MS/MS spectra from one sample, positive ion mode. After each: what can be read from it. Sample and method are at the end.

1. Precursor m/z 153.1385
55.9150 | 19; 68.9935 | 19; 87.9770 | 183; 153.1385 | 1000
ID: Best ion formula, uncertain: C9H17N2+. Retention 11.7 min.

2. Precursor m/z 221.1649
78.0887 | 27; 87.9768 | 51; 122.0954 | 40 (C8H12N+); 162.1273 | 173 (C11H16N+); 174.0348 | 27; 221.1648 | 1000 (C13H21N2O+ precursor)
ID: C13H21N2O+; most likely C13H20N2O as [M+H]+. No structure assigned. (p = 0.82). Retention 11.7 min.

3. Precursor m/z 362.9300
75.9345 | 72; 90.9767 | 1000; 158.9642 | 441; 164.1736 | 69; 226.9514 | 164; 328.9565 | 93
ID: Probably not a sample metabolite as such: salt cluster ion, C2H9O10SNa6+. (p = 0.97). Retention 11.7 min.

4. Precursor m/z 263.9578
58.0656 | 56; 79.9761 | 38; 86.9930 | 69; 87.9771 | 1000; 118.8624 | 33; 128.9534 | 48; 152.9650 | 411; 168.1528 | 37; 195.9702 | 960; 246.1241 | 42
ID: Reads as inorganic or metal-containing ion. (p = 0.80). Retention 11.8 min.

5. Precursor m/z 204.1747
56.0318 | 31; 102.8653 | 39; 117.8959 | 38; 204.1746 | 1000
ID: Best ion formula, uncertain: C14H22N+. This scan alone may not settle the call. Retention 11.6 min.

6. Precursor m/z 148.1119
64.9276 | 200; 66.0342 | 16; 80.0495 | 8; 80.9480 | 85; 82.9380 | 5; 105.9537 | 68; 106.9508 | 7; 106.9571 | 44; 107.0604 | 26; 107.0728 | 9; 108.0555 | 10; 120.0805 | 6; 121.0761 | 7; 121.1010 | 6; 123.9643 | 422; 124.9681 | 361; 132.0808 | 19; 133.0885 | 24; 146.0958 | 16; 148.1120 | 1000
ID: Best ion formula, uncertain: C10H14N+. May be an in-source fragment. Retention 11.8 min.

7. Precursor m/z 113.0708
54.0344 | 11; 55.0182 | 13; 55.0548 | 48 (C4H7+); 59.0608 | 122 (C2H7N2+); 63.0144 | 9; 69.0450 | 493 (C3H5N2+); 69.0702 | 19; 70.0655 | 59 (C4H8N+); 71.0606 | 29 (C3H7N2+); 71.9296 | 13; 72.0448 | 15; 72.0809 | 54; 72.9373 | 110; 75.8968 | 12; 78.9106 | 10; 83.0606 | 157 (C4H7N2+); 90.9477 | 23; 95.0604 | 11; 95.0854 | 13; 96.0808 | 51; 107.0492 | 11; 113.0709 | 1000 (C5H9N2O+ precursor)
ID: C5H9N2O+; most likely C5H8N2O as [M+H]+. No structure assigned. (p = 0.90). Retention 11.8 min.
Chance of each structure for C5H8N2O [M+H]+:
  OCCn1ccnc1 0.18
  something else 0.82

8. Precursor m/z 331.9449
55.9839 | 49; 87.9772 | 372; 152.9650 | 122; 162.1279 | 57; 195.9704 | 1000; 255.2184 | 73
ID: Reads as inorganic or metal-containing ion. (p = 0.80). Retention 11.6 min.

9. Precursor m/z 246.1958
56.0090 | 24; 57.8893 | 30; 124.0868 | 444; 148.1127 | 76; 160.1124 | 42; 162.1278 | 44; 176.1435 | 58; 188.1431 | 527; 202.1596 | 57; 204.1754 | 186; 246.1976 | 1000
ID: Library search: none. Formula candidates: C15H24N3+, score 0.76. Assuming C15H24N3+: assigned ions: 204.1754 C14H22N+, 202.1596 C14H20N+, 188.1431 C13H18N+, 176.1435 C12H18N+, 162.1278 C11H16N+, 160.1124 C11H14N+, 148.1127 C10H14N+, 124.0868 C6H10N3+. Retention 11.8 min.

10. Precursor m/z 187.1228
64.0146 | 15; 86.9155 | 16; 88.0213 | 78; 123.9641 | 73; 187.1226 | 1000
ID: Best ion formula, uncertain: C12H15N2+. Another ion of the same compound would help confirm this. Retention 11.7 min.

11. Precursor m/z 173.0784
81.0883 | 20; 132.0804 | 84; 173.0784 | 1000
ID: Reads as inorganic or metal-containing ion. This scan alone may not settle the call. (p = 0.78). Retention 11.7 min.

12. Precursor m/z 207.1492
51.9503 | 39; 62.9737 | 31; 92.9979 | 37; 106.0650 | 50 (C7H8N+); 108.0809 | 37 (C7H10N+); 115.9639 | 217; 148.1122 | 319 (C10H14N+); 162.1282 | 51 (C11H16N+); 163.1313 | 48; 207.1490 | 1000 (C12H19N2O+ precursor)
ID: Best ion formula, uncertain: C12H19N2O+. (p = 0.57). Retention 11.7 min.

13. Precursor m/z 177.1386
134.0963 | 763 (C9H12N+); 135.0998 | 46; 136.1116 | 32 (C9H14N+); 160.1116 | 44 (C11H14N+); 177.1381 | 1000 (C11H17N2+ precursor)
ID: C11H17N2+; most likely C11H16N2 as [M+H]+. No structure assigned. (p = 0.89). Retention 11.7 min.
Chance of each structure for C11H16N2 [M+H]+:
  1-(3-Methylphenyl)piperazine, Cc1cccc(N2CCNCC2)c1 0.20
  1-(4-methylphenyl)piperazine, Cc1ccc(N2CCNCC2)cc1 0.05
  Ortho-Methylphenylpiperazine, Cc1ccccc1N1CCNCC1 0.03
  1-methyl-3-phenylpiperazine, CN1CCNC(c2ccccc2)C1 0.03
  something else 0.69

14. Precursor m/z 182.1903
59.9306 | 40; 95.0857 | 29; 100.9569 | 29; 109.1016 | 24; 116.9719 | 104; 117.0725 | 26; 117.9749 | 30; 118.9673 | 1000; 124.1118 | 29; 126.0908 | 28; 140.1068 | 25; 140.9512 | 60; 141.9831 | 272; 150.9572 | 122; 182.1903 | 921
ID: The ion is C12H24N+. This scan alone may not settle the call. Some main peaks are unassigned, so the spectrum may be mixed. Retention 11.7 min.

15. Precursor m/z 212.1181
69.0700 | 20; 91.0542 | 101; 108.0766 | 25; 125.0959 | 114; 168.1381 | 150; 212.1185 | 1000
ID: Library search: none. Formula: undetermined. Retention 11.7 min.

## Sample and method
Mass spectrometer: Q Exactive
Method: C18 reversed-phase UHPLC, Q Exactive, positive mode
Run type: blank
Title: SEED - Rat Cecum
Repository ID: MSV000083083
